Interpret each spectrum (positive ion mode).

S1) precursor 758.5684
496.414 100.0 = C26H59NO5P+, 502.391 69.4, 478.444 37.1, 497.397 30.3 = C26H58O6P+, 503.390 22.6, 575.579 21.6 = C39H75O2+, 520.382 19.0, 479.406 11.3, 576.569 9.4, 504.429 7.4
Annotation: Likely the lipid PC 34:2 (C42H80NO8P, [M+H]+). A better scan would help confirm this. Retention time: 13.1 min.

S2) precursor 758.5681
496.365 100.0, 502.366 69.6 = C27H53NO5P+, 478.382 40.8, 497.376 31.8 = C29H54O4P+, 575.529 23.7, 503.362 21.4, 520.339 18.0 = C26H51NO7P+, 479.381 12.7, 576.556 9.3, 521.330 5.9
Annotation: Ion formula probably C42H81NO8P+. Likely class: Glycerophospholipids. A better scan would help confirm this. Retention time: 13.0 min.

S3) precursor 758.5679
496.398 100.0 = C29H54NO5+, 502.386 69.2, 478.413 36.6, 497.419 31.8 = C30H57O5+, 503.389 22.2, 575.558 21.7 = C35H76O3P+, 520.353 19.2, 576.555 11.2 = C41H70N+, 479.444 10.1 = C31H59O3+, 504.424 9.1
Annotation: Ion formula probably C42H81NO8P+. A better scan would help confirm this. Retention time: 13.1 min.

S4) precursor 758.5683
496.411 100.0 = C26H59NO5P+, 502.382 66.3, 478.411 41.3, 497.398 32.1 = C26H58O6P+, 503.393 22.1, 575.574 22.1 = C39H75O2+, 520.370 17.9, 479.433 11.3, 576.549 11.1, 504.375 7.2
Annotation: Ion formula probably C42H81NO8P+. A better scan would help confirm this. Retention time: 13.1 min.

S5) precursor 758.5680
496.339 100.0 = C24H51NO7P+, 502.350 66.6 = C23H53NO8P+, 478.373 39.5, 497.352 28.7, 503.348 23.2 = C27H52O6P+, 575.550 20.5 = C35H76O3P+, 520.318 15.6, 479.358 12.7, 576.526 10.2, 498.321 6.0 = C23H49NO8P+
Annotation: Tentatively the lipid PC 34:2 (C42H80NO8P, [M+H]+). A better scan would help confirm this. Retention time: 13.0 min.

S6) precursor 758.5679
496.362 100.0, 502.364 72.5 = C27H53NO5P+, 478.396 43.9, 497.360 30.6 = C25H54O7P+, 575.543 24.3 = C38H71O3+, 503.349 23.4 = C27H52O6P+, 520.348 20.0, 576.548 11.5, 479.378 10.2, 521.330 7.4
Annotation: Ion formula probably C42H81NO8P+. A better scan would help confirm this. Retention time: 13.0 min.

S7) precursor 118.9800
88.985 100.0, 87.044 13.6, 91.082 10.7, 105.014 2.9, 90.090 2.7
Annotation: Reads as inorganic or metal-containing ion. A better scan would help confirm this. Retention time: 13.0 min.

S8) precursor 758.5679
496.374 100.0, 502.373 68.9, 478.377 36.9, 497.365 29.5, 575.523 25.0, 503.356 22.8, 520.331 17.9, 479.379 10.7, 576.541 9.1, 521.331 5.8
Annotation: Ion formula probably C42H81NO8P+. A better scan would help confirm this. Retention time: 13.0 min.

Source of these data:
Organism or sample type: Homo sapiens
Instrument: LTQ Orbitrap Velos (Thermo Scientific)
Material: maternal plasma
Title: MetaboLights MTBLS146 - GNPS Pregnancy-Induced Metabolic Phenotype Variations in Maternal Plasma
